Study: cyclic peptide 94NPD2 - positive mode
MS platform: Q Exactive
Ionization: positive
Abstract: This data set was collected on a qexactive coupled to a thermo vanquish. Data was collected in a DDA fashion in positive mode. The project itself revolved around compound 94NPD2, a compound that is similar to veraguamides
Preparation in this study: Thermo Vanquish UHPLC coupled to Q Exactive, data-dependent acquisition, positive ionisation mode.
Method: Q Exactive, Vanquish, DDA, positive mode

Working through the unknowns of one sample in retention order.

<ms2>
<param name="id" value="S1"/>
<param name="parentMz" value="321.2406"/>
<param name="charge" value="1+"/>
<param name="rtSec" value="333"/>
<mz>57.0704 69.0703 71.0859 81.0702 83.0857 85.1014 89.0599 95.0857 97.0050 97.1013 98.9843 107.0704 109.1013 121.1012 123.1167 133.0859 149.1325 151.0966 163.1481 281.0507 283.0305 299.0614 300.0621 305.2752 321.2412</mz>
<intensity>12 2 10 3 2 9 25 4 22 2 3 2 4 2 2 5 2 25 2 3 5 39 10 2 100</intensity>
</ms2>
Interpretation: Best ion formula, uncertain: C18H34NaO3+. The call may need more than this one scan. Confidence 0.69.
Peak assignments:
- 57.0704 C4H9+
- 69.0703 C5H9+
- 71.0859 C5H11+
- 81.0702 C6H9+
- 83.0857 C6H11+
- 85.1014 C6H13+
- 95.0857 C7H11+
- 97.1013 C7H13+
- 107.0704 C4H11O3+
- 109.1013 C8H13+
- 121.1012 C9H13+
- 123.1167 C9H15+
- 149.1325 C11H17+
- 163.1481 C12H19+
- 321.2412 precursor
Ranked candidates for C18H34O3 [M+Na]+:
- FA 18:1+1O, CCCCCCCCC1OC1CCCCCCCC(=O)O, p=0.27
- none of these, p=0.73

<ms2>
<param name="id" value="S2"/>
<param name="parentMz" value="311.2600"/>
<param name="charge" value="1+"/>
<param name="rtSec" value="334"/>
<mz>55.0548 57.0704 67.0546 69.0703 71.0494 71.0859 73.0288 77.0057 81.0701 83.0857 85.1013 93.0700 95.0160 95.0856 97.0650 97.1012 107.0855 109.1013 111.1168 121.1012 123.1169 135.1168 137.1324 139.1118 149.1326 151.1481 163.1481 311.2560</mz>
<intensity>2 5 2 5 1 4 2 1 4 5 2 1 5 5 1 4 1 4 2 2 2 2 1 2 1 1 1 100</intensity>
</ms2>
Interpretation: Fragments with one fitting formula: 163.1481 C12H19+, 151.1481 C11H19+, 149.1326 C11H17+, 123.1169 C9H15+, 121.1012 C9H13+, 111.1168 C8H15+, 109.1013 C8H13+, 107.0855 C8H11+, 97.1012 C7H13+, 95.0856 C7H11+, 93.0700 C7H9+, 85.1013 C6H13+, 83.0857 C6H11+, 81.0701 C6H9+, 73.0288 C3H5O2+, 71.0859 C5H11+, 71.0494 C4H7O+, 69.0703 C5H9+, 67.0546 C5H7+, 57.0704 C4H9+, 55.0548 C4H7+. No formula scored well. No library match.

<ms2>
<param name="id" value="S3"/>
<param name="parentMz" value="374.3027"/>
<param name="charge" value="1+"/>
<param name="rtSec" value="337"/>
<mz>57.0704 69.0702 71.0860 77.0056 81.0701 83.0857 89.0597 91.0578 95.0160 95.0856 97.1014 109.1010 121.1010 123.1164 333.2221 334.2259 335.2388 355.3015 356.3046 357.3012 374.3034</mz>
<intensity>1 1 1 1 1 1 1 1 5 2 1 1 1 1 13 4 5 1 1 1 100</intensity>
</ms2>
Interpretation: Fragments with one fitting formula: 123.1164 C9H15+, 109.1010 C8H13+, 97.1014 C7H13+, 95.0856 C7H11+, 83.0857 C6H11+, 81.0701 C6H9+, 71.0860 C5H11+, 69.0702 C5H9+, 57.0704 C4H9+. No formula scored well. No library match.

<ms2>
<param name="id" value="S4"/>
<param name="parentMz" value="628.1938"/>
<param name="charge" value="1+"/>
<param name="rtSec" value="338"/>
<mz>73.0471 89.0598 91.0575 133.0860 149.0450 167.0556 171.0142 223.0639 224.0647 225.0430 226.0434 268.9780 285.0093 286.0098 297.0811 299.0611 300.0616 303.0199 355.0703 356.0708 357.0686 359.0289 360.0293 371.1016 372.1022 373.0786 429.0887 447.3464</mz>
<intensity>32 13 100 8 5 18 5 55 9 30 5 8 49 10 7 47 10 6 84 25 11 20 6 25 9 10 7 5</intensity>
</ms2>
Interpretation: Reads as siloxane background ion. Confidence 0.95.

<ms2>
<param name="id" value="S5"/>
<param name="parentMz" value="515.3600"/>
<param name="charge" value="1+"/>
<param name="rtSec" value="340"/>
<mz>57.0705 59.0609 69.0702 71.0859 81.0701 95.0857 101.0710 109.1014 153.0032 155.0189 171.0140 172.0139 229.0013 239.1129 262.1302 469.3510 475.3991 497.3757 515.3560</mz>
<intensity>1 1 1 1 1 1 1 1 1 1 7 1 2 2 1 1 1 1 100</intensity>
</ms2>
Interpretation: Fragments with one fitting formula: 109.1014 C8H13+, 101.0710 C4H9N2O+, 95.0857 C7H11+, 81.0701 C6H9+, 71.0859 C5H11+, 69.0702 C5H9+, 59.0609 C2H7N2+, 57.0705 C4H9+. No formula scored well. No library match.

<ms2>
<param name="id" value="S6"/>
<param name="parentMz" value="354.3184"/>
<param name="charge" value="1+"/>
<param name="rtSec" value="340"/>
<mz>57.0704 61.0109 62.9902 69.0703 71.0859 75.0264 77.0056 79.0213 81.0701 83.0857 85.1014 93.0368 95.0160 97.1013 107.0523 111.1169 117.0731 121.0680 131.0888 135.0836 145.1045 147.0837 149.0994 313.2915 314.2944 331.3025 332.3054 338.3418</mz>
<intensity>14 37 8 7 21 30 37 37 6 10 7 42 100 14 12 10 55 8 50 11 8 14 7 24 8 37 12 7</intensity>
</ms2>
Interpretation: Fragments with one fitting formula: 111.1169 C8H15+, 97.1013 C7H13+, 85.1014 C6H13+, 83.0857 C6H11+, 81.0701 C6H9+, 71.0859 C5H11+, 69.0703 C5H9+, 57.0704 C4H9+. No formula scored well. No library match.

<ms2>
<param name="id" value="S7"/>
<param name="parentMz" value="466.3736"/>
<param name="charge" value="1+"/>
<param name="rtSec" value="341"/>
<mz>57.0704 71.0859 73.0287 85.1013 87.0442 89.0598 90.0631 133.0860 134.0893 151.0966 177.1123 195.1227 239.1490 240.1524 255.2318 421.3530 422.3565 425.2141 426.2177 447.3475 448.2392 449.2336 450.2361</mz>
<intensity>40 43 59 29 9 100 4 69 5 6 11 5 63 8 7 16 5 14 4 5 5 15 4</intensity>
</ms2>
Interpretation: Best ion formula, uncertain: C24H52NO7+. The call may need more than this one scan. Confidence 0.59.
Peak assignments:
- 57.0704 C4H9+
- 71.0859 C5H11+
- 73.0287 C3H5O2+
- 85.1013 C6H13+
- 87.0442 C4H7O2+
- 151.0966 C6H15O4+
- 195.1227 C8H19O5+
- 239.1490 C10H23O6+
- 255.2318 C16H31O2+
- 421.3530 C23H49O6+ loss of CH3NO

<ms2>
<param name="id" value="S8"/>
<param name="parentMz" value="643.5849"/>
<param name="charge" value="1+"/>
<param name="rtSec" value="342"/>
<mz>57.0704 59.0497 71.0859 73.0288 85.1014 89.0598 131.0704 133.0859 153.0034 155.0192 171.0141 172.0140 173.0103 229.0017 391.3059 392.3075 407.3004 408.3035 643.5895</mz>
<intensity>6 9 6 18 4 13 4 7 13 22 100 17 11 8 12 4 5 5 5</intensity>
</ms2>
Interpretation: Fragments with one fitting formula: 89.0598 C4H9O2+, 73.0288 C3H5O2+, 71.0859 C5H11+, 59.0497 C3H7O+, 57.0704 C4H9+. No formula scored well. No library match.

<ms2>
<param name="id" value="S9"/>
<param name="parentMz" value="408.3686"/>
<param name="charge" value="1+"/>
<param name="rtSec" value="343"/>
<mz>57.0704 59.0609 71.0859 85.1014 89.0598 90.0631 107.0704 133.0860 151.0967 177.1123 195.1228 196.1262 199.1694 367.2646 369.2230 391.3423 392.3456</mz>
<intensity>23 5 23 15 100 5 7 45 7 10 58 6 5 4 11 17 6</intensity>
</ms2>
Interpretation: [M+NH4]+ of C22H46O5; a weak lead is 2-[2-[2-(2-tetradecoxyethoxy)ethoxy]ethoxy]ethanol, CCCCCCCCCCCCCCOCCOCCOCCOCCO or something close to it. Confidence 0.69.
Peak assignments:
- 57.0704 C4H9+
- 71.0859 C5H11+
- 85.1014 C6H13+
- 107.0704 C4H11O3+
- 151.0967 C6H15O4+
- 195.1228 C8H19O5+
- 199.1694 C12H23O2+
- 391.3423 C22H47O5+ loss of NH3
Ranked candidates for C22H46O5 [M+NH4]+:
- 2-[2-[2-(2-tetradecoxyethoxy)ethoxy]ethoxy]ethanol, CCCCCCCCCCCCCCOCCOCCOCCOCCO, p=0.69
- none of these, p=0.31

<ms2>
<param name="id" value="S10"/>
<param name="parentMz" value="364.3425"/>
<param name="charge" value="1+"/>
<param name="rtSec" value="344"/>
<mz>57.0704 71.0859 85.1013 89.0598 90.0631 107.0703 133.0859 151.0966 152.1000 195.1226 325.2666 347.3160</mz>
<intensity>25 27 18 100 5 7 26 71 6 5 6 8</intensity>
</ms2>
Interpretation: [M+NH4]+ of C20H42O4; a weak lead is 2-[2-(2-tetradecoxyethoxy)ethoxy]ethanol, CCCCCCCCCCCCCCOCCOCCOCCO or something close to it. Likely class: Organooxygen compounds. Confidence 0.58.
Peak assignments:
- 57.0704 C4H9+
- 71.0859 C5H11+
- 85.1013 C6H13+
- 107.0703 C4H11O3+
- 151.0966 C6H15O4+
- 347.3160 C20H43O4+ loss of NH3
Ranked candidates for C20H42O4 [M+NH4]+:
- 2-[2-(2-tetradecoxyethoxy)ethoxy]ethanol, CCCCCCCCCCCCCCOCCOCCOCCO, p=0.58
- none of these, p=0.42

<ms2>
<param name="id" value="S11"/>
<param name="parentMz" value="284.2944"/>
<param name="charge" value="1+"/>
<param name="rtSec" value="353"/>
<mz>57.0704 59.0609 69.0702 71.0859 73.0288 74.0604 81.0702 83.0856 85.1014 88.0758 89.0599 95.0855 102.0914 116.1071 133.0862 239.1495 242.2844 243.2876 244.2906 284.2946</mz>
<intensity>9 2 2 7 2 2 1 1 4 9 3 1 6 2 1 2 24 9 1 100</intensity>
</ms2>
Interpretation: [M+H]+ of C18H37NO; a weak lead is N-hexadecylacetamide, CCCCCCCCCCCCCCCCNC(C)=O or something close to it. Confidence 0.60.
Peak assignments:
- 57.0704 C4H9+
- 69.0702 C5H9+
- 71.0859 C5H11+
- 74.0604 C3H8NO+
- 81.0702 C6H9+
- 83.0856 C6H11+
- 85.1014 C6H13+
- 88.0758 C4H10NO+
- 95.0855 C7H11+
- 102.0914 C5H12NO+
- 116.1071 C6H14NO+
- 242.2844 C16H36N+ loss of C2H2O
- 284.2946 precursor
Ranked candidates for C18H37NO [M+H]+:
- N-hexadecylacetamide, CCCCCCCCCCCCCCCCNC(C)=O, p=0.60
- none of these, p=0.40

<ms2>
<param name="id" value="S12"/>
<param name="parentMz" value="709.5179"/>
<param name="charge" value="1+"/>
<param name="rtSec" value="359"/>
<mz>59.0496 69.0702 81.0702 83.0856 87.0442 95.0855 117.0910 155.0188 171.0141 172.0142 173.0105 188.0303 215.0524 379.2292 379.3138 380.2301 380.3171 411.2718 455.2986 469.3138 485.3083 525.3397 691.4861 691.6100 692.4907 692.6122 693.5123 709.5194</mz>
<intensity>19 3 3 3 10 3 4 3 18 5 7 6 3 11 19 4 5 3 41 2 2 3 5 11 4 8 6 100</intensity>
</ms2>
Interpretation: Fragments with one fitting formula: 95.0855 C7H11+, 87.0442 C4H7O2+, 83.0856 C6H11+, 81.0702 C6H9+, 69.0702 C5H9+, 59.0496 C3H7O+. No formula scored well. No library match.

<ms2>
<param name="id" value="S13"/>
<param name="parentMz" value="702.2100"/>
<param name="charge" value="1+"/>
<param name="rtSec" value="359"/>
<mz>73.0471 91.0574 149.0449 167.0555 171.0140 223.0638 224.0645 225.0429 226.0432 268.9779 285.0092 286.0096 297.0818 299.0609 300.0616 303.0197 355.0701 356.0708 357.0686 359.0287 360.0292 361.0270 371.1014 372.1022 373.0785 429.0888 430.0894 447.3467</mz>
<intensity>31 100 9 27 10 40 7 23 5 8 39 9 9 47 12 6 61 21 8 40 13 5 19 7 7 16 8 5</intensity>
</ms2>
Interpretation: Reads as siloxane background ion. Confidence 0.95.

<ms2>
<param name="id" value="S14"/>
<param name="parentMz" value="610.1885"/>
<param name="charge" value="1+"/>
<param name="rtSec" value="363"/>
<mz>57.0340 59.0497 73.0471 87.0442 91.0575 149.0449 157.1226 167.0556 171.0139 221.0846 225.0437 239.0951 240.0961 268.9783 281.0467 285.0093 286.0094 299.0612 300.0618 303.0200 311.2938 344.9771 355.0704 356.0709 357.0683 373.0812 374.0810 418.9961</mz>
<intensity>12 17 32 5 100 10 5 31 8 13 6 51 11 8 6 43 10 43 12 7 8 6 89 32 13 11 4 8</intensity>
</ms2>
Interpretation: Reads as siloxane background ion. Confidence 0.95.

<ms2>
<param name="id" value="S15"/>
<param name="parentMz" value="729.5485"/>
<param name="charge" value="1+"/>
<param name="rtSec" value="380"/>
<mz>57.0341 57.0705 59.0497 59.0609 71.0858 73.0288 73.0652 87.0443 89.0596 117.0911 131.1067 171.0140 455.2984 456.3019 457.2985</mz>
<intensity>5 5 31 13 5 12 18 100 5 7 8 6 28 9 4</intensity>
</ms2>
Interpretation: Fragments with one fitting formula: 89.0596 C4H9O2+, 87.0443 C4H7O2+, 73.0652 C4H9O+, 73.0288 C3H5O2+, 59.0609 C2H7N2+, 59.0497 C3H7O+, 57.0705 C4H9+. No formula scored well. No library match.

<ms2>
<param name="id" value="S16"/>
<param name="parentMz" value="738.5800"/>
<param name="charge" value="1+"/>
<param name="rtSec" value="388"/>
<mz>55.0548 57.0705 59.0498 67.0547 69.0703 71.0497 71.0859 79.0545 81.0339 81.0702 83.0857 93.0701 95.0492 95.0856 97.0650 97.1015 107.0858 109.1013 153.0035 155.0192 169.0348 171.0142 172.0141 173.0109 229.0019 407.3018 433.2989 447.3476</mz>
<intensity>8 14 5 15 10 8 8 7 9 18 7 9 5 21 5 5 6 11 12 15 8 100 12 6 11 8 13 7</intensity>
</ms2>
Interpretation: Best ion formula, uncertain: C43H81NO6P+. Some main peaks are unassigned, so the spectrum may be mixed.

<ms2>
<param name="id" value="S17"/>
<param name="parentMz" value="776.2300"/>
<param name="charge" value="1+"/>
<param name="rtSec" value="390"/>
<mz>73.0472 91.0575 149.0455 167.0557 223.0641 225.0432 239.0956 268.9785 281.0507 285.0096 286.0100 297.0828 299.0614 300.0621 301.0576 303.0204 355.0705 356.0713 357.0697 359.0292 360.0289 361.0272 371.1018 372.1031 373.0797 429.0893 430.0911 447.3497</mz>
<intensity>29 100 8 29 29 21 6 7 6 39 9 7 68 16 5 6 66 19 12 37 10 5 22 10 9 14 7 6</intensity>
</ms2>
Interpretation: Reads as siloxane background ion. Confidence 0.95.

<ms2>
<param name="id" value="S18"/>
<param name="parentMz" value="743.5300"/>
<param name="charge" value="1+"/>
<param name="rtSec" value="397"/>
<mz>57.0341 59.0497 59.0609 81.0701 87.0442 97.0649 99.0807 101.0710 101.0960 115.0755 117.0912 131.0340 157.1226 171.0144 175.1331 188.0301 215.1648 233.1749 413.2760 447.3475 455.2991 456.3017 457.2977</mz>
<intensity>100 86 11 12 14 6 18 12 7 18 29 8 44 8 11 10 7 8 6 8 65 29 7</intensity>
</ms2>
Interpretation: Fragments with one fitting formula: 157.1226 C9H17O2+, 101.0710 C4H9N2O+, 87.0442 C4H7O2+, 81.0701 C6H9+, 59.0609 C2H7N2+, 59.0497 C3H7O+, 57.0341 C3H5O+. No formula scored well. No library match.

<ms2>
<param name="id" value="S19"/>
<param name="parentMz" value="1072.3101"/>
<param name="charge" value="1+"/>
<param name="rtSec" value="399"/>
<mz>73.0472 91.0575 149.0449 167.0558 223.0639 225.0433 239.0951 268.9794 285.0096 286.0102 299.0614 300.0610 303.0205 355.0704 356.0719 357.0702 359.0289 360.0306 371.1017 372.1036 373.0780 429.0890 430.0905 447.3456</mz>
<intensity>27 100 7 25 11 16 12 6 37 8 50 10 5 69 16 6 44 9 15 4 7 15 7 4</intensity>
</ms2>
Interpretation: Reads as siloxane background ion. Confidence 0.95.
